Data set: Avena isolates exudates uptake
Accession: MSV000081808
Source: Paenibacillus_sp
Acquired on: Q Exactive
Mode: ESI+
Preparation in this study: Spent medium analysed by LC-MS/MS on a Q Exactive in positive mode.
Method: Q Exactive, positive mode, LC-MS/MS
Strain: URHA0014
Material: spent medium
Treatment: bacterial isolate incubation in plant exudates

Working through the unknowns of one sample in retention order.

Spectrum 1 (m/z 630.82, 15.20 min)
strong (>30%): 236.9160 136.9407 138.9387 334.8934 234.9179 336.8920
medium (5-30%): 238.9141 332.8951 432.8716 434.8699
Likely inorganic or metal-containing ion.

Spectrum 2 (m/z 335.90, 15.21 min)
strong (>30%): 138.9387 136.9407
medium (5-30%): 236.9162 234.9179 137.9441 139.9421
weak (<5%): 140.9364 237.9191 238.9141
Likely inorganic or metal-containing ion.

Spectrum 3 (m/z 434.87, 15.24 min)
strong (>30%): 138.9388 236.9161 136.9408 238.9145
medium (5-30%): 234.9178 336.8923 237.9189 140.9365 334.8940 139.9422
Likely inorganic or metal-containing ion.

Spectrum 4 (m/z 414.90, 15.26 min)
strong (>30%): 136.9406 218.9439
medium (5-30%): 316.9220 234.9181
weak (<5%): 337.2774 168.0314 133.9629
Likely inorganic or metal-containing ion.

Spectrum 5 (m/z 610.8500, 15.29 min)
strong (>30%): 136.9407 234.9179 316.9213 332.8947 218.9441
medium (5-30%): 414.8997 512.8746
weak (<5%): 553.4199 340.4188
Likely inorganic or metal-containing ion.

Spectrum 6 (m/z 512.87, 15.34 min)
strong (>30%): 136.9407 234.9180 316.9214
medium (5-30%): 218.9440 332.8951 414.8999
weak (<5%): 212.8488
Likely inorganic or metal-containing ion.

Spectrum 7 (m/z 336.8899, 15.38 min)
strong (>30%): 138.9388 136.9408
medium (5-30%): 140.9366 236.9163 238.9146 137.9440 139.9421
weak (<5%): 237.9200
Likely inorganic or metal-containing ion.

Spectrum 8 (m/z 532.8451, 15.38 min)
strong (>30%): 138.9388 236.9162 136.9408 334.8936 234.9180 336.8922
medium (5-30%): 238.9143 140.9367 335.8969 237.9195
Likely inorganic or metal-containing ion.

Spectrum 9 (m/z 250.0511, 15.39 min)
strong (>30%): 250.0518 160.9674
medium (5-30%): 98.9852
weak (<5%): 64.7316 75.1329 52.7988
Likely inorganic or metal-containing ion.

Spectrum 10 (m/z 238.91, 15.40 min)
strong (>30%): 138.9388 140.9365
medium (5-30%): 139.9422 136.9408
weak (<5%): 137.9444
Likely inorganic or metal-containing ion.

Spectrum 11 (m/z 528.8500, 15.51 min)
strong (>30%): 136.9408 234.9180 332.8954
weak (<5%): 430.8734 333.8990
Likely inorganic or metal-containing ion.

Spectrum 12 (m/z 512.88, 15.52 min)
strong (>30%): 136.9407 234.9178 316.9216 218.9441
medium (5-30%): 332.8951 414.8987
Likely inorganic or metal-containing ion.

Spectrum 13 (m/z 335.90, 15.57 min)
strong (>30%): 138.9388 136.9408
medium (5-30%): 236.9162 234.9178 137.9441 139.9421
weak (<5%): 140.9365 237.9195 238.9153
Likely inorganic or metal-containing ion.

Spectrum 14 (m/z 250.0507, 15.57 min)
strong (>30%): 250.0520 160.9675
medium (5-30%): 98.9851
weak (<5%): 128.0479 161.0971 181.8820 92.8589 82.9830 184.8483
Likely inorganic or metal-containing ion.

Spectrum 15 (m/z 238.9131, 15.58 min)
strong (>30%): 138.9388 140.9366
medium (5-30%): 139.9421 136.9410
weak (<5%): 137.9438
Likely inorganic or metal-containing ion.

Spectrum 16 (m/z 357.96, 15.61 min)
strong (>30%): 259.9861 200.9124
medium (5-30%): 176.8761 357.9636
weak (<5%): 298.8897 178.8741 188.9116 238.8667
Likely inorganic or metal-containing ion.

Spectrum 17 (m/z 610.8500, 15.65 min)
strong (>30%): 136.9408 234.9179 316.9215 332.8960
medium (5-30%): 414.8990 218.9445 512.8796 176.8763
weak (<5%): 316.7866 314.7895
Likely inorganic or metal-containing ion.

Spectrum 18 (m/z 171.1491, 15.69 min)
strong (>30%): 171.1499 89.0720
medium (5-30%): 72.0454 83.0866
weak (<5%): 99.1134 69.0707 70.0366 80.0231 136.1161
Small ions: 89.0720 C3H9N2O+, 83.0866 C6H11+, 72.0454 C3H6NO+.

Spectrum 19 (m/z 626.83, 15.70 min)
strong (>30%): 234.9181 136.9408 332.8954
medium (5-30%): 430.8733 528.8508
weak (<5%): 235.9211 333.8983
Likely inorganic or metal-containing ion.

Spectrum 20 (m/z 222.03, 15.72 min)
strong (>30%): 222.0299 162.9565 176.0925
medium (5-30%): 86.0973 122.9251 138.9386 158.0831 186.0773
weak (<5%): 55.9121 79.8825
Likely inorganic or metal-containing ion. A better scan would help confirm this.

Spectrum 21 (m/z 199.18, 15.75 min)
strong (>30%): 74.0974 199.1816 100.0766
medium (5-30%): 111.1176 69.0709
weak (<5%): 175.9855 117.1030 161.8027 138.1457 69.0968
Small ions: 111.1176 C8H15+, 100.0766 C5H10NO+, 74.0974 C4H12N+, 69.0709 C5H9+.

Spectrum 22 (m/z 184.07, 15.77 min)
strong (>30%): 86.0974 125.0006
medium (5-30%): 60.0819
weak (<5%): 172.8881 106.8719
Small ions: 60.0819 C3H10N+.

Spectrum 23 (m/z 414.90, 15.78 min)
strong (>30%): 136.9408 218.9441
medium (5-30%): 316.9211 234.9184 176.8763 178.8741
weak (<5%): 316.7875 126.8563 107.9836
Likely inorganic or metal-containing ion. A better scan would help confirm this.

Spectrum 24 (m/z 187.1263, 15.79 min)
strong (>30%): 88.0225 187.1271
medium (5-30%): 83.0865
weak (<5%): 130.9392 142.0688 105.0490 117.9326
Small ions: 83.0865 C6H11+.

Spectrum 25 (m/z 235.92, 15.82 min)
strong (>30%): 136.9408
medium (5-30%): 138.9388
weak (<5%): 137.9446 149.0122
Likely inorganic or metal-containing ion.

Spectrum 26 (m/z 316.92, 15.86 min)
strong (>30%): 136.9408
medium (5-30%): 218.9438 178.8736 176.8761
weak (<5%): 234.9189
Likely inorganic or metal-containing ion.

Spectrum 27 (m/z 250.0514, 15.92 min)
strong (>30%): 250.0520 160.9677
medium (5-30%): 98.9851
Likely inorganic or metal-containing ion.

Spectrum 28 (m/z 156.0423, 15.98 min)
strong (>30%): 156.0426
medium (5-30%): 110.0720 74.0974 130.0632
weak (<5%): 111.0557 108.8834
Not annotated.

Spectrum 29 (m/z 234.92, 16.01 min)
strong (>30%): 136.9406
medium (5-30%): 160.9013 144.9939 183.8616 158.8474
Likely inorganic or metal-containing ion.

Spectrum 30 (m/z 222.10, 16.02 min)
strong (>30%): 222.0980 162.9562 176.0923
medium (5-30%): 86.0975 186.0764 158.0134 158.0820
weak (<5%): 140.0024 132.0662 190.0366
Small ions: 158.0820 C7H12NO3+, 86.0975 C5H12N+.

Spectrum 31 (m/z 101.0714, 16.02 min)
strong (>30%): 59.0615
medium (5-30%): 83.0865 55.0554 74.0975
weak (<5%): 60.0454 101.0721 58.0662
Small ions: 59.0615 C2H7N2+.

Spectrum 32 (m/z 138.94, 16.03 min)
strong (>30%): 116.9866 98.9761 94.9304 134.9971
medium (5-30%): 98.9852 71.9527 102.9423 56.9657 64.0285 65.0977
Likely inorganic or metal-containing ion.

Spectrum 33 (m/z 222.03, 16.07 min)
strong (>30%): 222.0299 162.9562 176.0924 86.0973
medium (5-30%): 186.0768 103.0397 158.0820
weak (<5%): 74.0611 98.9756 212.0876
Small ions: 103.0397 C4H7O3+.

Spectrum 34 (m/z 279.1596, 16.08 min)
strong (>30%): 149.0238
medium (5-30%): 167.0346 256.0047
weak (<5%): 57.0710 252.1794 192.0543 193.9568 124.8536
No annotation.
